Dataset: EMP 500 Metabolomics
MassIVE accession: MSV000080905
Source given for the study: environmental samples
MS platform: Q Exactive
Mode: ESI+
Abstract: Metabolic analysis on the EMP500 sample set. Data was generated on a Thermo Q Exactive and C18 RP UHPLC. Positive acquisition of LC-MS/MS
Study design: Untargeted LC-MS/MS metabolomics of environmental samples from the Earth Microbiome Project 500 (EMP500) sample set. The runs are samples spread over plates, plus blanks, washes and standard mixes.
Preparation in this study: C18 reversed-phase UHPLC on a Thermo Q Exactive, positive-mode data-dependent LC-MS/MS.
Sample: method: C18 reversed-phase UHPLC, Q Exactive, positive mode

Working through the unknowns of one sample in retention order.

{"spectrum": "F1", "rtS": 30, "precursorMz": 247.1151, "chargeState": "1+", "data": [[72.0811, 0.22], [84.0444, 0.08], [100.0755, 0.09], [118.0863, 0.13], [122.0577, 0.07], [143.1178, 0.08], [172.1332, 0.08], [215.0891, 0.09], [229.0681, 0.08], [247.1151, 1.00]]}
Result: Precursor loses CH4O to 215.0891. By mass alone: 118.0863 C5H12NO2+, 84.0444 C4H6NO+, 72.0811 C4H10N+. Often a marker: 84.0444 (glutamate or glutamine fragment); isomers are possible.

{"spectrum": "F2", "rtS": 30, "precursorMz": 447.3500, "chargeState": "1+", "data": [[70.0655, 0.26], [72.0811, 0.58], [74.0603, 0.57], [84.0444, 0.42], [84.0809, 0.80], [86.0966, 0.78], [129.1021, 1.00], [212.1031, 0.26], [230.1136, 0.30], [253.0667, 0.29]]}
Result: By mass alone: 86.0966 C5H12N+, 84.0809 C5H10N+, 84.0444 C4H6NO+, 74.0603 C3H8NO+, 72.0811 C4H10N+, 70.0655 C4H8N+. Often a marker: 86.0966 (leucine or isoleucine immonium), 84.0809 (lysine or pipecolate immonium), 84.0444 (glutamate or glutamine fragment); isomers are possible.

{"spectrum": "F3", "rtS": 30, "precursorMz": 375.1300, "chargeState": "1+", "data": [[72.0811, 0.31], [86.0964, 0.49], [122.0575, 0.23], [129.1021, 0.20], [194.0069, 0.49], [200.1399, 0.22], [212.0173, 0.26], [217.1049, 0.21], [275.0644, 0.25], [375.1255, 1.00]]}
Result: Ranked ion formulas (unconfirmed): C17H19N4O6+ 0.16. By mass alone: 86.0964 C5H12N+, 72.0811 C4H10N+. Often a marker: 86.0964 (leucine or isoleucine immonium); isomers are possible.

{"spectrum": "F4", "rtS": 30, "precursorMz": 240.1803, "chargeState": "1+", "data": [[80.9479, 0.05], [89.0598, 0.71, "C4H9O2+"], [100.0756, 0.03], [107.0703, 0.07, "C4H11O3+ (piece *OCCOCCO)"], [133.0859, 0.36], [151.0965, 0.06, "C6H15O4+ (piece *OCCOCCOCCO)"], [177.1122, 0.07, "C8H17O4+ (C2H9NO lost)"], [195.1227, 1.00, "C8H19O5+ (C2H7N lost)"], [196.1262, 0.03]]}
Result: [M+NH4]+ of C10H22O5, probably 3,6,9,12-Tetraoxatetradecan-1-ol, CCOCCOCCOCCOCCO. Likely class: Organooxygen compounds. (p = 0.73).
Structure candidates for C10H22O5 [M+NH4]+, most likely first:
  3,6,9,12-Tetraoxatetradecan-1-ol, CCOCCOCCOCCOCCO (0.73)
  something else (0.27)

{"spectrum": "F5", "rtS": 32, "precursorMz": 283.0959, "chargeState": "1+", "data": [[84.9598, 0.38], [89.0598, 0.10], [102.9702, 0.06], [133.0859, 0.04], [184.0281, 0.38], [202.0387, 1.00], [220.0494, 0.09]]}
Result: Probably not a sample metabolite as such: calcium adduct ion, CaC11H19N2O4+. (p = 0.77)

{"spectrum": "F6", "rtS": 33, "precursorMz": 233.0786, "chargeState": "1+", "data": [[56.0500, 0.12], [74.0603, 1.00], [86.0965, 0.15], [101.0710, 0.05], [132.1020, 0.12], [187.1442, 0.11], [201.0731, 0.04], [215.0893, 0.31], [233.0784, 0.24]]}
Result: By mass alone: 86.0965 C5H12N+, 74.0603 C3H8NO+, 56.0500 C3H6N+. Often a marker: 86.0965 (leucine or isoleucine immonium); isomers are possible.

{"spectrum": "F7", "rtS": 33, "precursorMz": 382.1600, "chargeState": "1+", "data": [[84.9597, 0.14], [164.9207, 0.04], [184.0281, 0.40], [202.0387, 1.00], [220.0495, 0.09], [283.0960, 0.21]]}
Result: Composition C17H24N3O7+; not identified further. A better scan would help confirm this.

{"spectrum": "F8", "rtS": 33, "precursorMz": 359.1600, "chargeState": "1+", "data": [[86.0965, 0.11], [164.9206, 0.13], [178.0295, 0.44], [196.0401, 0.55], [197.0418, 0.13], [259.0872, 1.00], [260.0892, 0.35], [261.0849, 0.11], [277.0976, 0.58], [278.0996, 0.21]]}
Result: Ranked ion formulas (unconfirmed): C19H23N2O5+ 0.55. If right, neutral C19H22N2O5, [M+H]+. If C19H23N2O5+: peaks explained: 277.0976 C17H13N2O2+, 259.0872 C17H11N2O+, 86.0965 C5H12N+.

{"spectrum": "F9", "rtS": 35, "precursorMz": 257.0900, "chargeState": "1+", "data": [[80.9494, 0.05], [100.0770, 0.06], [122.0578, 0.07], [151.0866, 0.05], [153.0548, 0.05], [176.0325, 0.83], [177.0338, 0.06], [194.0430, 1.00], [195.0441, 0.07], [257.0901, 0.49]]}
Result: By mass alone: 153.0548 C8H9O3+, 151.0866 C8H11N2O+.

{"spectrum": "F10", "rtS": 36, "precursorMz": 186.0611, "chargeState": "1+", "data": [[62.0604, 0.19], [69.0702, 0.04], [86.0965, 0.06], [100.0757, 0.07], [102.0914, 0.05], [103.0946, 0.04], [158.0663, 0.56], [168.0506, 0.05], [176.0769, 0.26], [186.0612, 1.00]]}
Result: Precursor loses CO to 158.0663.

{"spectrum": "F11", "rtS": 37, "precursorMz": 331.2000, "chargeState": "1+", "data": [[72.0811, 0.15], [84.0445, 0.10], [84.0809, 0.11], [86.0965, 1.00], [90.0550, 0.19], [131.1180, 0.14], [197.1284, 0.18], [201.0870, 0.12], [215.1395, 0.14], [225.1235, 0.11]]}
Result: Ranked ion formulas (unconfirmed): C19H27N2O3+ 0.40. By mass alone: 131.1180 C6H15N2O+, 90.0550 C3H8NO2+, 86.0965 C5H12N+, 84.0809 C5H10N+, 84.0445 C4H6NO+, 72.0811 C4H10N+. Often a marker: 86.0965 (leucine or isoleucine immonium); isomers are possible.

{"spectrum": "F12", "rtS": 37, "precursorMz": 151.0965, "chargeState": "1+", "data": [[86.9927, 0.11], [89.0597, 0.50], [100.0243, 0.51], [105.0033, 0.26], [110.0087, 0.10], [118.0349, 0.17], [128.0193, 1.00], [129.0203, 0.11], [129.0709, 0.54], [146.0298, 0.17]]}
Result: Composition C6H15O4+; not identified further. Some main peaks are unassigned, so the spectrum may be mixed.

{"spectrum": "F13", "rtS": 37, "precursorMz": 300.2012, "chargeState": "1+", "data": [[70.0654, 0.09], [86.0965, 0.07], [87.0442, 1.00, "C4H7O2+"], [89.0598, 0.13, "C4H9O2+"], [131.0703, 0.22, "C6H11O3+"], [187.1077, 0.06], [219.1229, 0.36, "C10H19O5+ (C2H11NO2 lost)"], [237.1344, 0.12, "C10H21O6+ (C2H9NO lost)"], [255.0974, 0.13], [284.1362, 0.07]]}
Result: Tentatively Hexaethylene glycol, OCCOCCOCCOCCOCCOCCO (C12H26O7, [M+NH4]+). (p = 0.58).
Structure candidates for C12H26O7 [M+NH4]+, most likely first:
  Hexaethylene glycol, OCCOCCOCCOCCOCCOCCO (0.58)
  something else (0.42)

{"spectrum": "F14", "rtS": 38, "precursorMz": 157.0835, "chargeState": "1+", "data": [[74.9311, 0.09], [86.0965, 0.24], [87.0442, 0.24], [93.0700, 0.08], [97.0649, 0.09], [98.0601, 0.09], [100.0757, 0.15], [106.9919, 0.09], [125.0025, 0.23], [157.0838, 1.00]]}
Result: By mass alone: 100.0757 C5H10NO+, 98.0601 C5H8NO+, 87.0442 C4H7O2+.

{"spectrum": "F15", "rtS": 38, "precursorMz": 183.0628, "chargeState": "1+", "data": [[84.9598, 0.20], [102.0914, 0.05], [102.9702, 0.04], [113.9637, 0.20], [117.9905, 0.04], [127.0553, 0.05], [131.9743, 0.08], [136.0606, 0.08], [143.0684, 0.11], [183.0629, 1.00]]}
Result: Tentative composition C7H12NaO4+. Another ion of the same compound would help confirm this.

{"spectrum": "F16", "rtS": 39, "precursorMz": 238.1649, "chargeState": "1+", "data": [[72.0810, 0.14], [86.0965, 0.15], [87.0442, 0.46, "C4H7O2+"], [88.0394, 0.12], [89.0598, 1.00, "C4H9O2+"], [107.0703, 0.16, "C4H11O3+"], [120.0808, 0.77], [121.0843, 0.14], [129.1023, 0.11], [133.0859, 0.36, "C6H13O3+"]]}
Result: Composition C10H24NO5+; not identified further. A better scan would help confirm this. (p = 0.97)

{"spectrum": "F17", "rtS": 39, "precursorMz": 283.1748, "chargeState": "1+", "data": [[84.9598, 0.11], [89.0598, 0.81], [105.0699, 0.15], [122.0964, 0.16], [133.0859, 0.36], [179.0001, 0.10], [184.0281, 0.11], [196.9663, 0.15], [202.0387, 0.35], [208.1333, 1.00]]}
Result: Tentative composition C12H27O7+. Some main peaks are unassigned, so the spectrum may be mixed.

{"spectrum": "F18", "rtS": 40, "precursorMz": 261.1438, "chargeState": "1+", "data": [[84.0445, 0.27, "C4H6NO+"], [86.0965, 0.38, "C5H12N+"], [102.0550, 0.07, "C4H8NO2+"], [132.1019, 0.36, "C6H14NO2+"], [147.0502, 0.16], [175.0452, 1.00], [176.0467, 0.11], [197.1285, 0.39, "C10H17N2O2+ (CH2O2 + H2O lost)"], [229.0684, 0.09], [243.1337, 0.27, "C11H19N2O4+ (H2O lost)"]]}
Result: Ion C11H21N2O5+, likely [M+H]+ of C11H20N2O5; structure open. (p = 0.90).
Structure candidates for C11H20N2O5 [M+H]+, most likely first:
  Glu-Leu, CC(C)CC(NC(=O)C(N)CCC(=O)O)C(=O)O (0.55)
  glutamylisoleucine, CCC(C)C(NC(=O)C(N)CCC(=O)O)C(=O)O (0.06)
  something else (0.39)

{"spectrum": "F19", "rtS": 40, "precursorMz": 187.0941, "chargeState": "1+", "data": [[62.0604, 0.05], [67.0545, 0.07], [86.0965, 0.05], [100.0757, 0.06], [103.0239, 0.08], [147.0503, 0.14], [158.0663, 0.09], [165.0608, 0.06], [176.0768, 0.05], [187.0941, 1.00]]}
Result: By mass alone: 62.0604 C2H8NO+.

{"spectrum": "F20", "rtS": 40, "precursorMz": 204.1594, "chargeState": "1+", "data": [[56.0500, 0.15, "C3H6N+"], [58.0656, 0.18, "C3H8N+"], [60.0448, 0.19, "C2H6NO+"], [74.0603, 0.31, "C3H8NO+"], [83.0857, 0.12, "C6H11+"], [86.0601, 0.08, "C4H8NO+"], [86.0965, 0.24, "C5H12N+"], [122.0812, 1.00, "C4H12NO3+ (C6H10 lost)"], [132.1020, 0.19, "C6H14NO2+ (C4H8O lost)"], [204.1595, 0.64, "precursor"]]}
Result: Ion C10H22NO3+, likely [M+H]+ of C10H21NO3; structure open. (p = 0.83).
Structure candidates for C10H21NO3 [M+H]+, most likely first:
  2-(cyclohexylamino)-2-(hydroxymethyl)propane-1,3-diol, OCC(CO)(CO)NC1CCCCC1 (0.22)
  N,N-bis(2-hydroxyethyl)cyclohexanamine oxide, [O-][N+](CCO)(CCO)C1CCCCC1 (in silico) (0.06)
  something else (0.72)

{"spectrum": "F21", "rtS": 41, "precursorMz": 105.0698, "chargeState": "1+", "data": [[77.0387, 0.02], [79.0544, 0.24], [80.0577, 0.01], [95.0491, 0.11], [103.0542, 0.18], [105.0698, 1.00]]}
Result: Composition C8H9+; not identified further.

{"spectrum": "F22", "rtS": 42, "precursorMz": 346.2224, "chargeState": "1+", "data": [[105.0699, 0.71, "C8H9+"], [122.0964, 1.00, "C8H12N+"], [123.0998, 0.04], [128.0706, 0.14, "C6H10NO2+"]]}
Result: Ion C17H32NO6+, likely [M+H]+ of C17H31NO6; structure open. A better scan would help confirm this. (p = 0.90).
Structure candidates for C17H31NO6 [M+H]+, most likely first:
  CC1(C)CC(OC(=O)CCC(=O)OCCO)CC(C)(C)N1CCO (in silico) (0.14)
  CC1(C)CC(OCCOC(=O)CCC(=O)O)CC(C)(C)N1CCO (in silico) (0.05)
  something else (0.81)

{"spectrum": "F23", "rtS": 42, "precursorMz": 221.1648, "chargeState": "1+", "data": [[72.0446, 0.06, "C3H6NO+"], [105.0699, 1.00, "C8H9+"], [106.0732, 0.04], [122.0577, 0.51], [122.0964, 0.71, "C8H12N+ (C5H9NO lost)"], [179.9811, 0.05], [197.9919, 0.05]]}
Result: Ion C13H21N2O+, likely [M+H]+ of C13H20N2O; structure open. (p = 0.73)

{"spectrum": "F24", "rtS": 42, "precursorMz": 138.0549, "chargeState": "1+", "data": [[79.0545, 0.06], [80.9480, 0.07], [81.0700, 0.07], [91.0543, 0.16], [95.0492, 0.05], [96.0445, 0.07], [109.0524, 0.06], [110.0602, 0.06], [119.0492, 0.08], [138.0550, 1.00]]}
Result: Composition C7H8NO2+; not identified further.

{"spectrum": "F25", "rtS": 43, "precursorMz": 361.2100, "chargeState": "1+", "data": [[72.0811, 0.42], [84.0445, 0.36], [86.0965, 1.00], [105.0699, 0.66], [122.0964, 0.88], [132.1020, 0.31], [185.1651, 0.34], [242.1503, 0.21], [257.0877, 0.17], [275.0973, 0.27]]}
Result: Ranked ion formulas (unconfirmed): C20H29N2O4+ 0.32. By mass alone: 132.1020 C6H14NO2+, 122.0964 C8H12N+, 105.0699 C8H9+, 86.0965 C5H12N+, 84.0445 C4H6NO+, 72.0811 C4H10N+. Often a marker: 84.0445 (glutamate or glutamine fragment); isomers are possible.

{"spectrum": "F26", "rtS": 43, "precursorMz": 334.1978, "chargeState": "1+", "data": [[56.0500, 0.09, "C3H6N+"], [74.0603, 1.00, "C3H8NO+"], [86.0965, 0.20, "C5H12N+"], [132.1020, 0.14, "C6H14NO2+"], [187.1439, 0.08, "C9H19N2O2+"], [203.1024, 0.08, "C8H15N2O4+"], [215.0893, 0.41, "C8H13N3O4+•"], [215.1390, 0.18, "C10H19N2O3+"], [233.1496, 0.48, "C10H21N2O4+"], [248.9889, 0.20]]}
Result: Ion C14H28N3O6+, likely [M+H]+ of C14H27N3O6; structure open. (p = 0.81).
Structure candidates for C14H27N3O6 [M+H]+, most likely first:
  Thr-Thr-Leu, CC(C)CC(NC(=O)C(NC(=O)C(N)C(C)O)C(C)O)C(=O)O (0.15)
  Thr-Thr-Ile, CCC(C)C(NC(=O)C(NC(=O)C(N)C(C)O)C(C)O)C(=O)O (0.13)
  Thr-Ile-Thr, CCC(C)C(NC(=O)C(N)C(C)O)C(=O)NC(C(=O)O)C(C)O (0.10)
  Ile-Thr-Thr, CCC(C)C(N)C(=O)NC(C(=O)NC(C(=O)O)C(C)O)C(C)O (0.08)
  something else (0.54)

{"spectrum": "F27", "rtS": 43, "precursorMz": 202.1071, "chargeState": "1+", "data": [[84.9598, 0.12], [96.0444, 0.18, "C5H6NO+"], [100.0244, 0.17], [100.0756, 0.06, "C5H10NO+"], [111.0440, 0.07, "C6H7O2+ (C3H9NO2 lost)"], [114.0550, 0.08, "C5H8NO2+ (C4H8O2 lost)"], [140.0706, 1.00, "C7H10NO2+ (C2H6O2 lost)"], [179.9812, 0.15], [197.9917, 0.14], [202.1068, 0.06, "precursor"]]}
Result: Tentative composition C9H16NO4+. (p = 0.78)

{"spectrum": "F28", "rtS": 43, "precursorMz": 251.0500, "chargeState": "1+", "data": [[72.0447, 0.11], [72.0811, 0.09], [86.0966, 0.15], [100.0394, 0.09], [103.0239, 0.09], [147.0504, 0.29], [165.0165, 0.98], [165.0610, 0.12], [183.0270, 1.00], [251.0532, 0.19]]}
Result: By mass alone: 100.0394 C4H6NO2+, 72.0447 C3H6NO+.

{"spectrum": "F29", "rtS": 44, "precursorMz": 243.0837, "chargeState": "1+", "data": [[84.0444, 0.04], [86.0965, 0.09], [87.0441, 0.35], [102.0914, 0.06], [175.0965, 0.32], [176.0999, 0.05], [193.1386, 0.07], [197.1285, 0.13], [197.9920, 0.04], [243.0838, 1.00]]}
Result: By mass alone: 87.0441 C4H7O2+, 84.0444 C4H6NO+.

{"spectrum": "F30", "rtS": 45, "precursorMz": 277.1253, "chargeState": "1+", "data": [[126.0550, 0.22], [232.1179, 0.09], [249.0646, 0.04], [259.1151, 1.00, "C10H20NaO6+ (H2O lost)"], [260.1182, 0.04], [277.1255, 0.77, "precursor"]]}
Result: Tentative composition C10H22NaO7+. Another ion of the same compound would help confirm this. (p = 0.84)
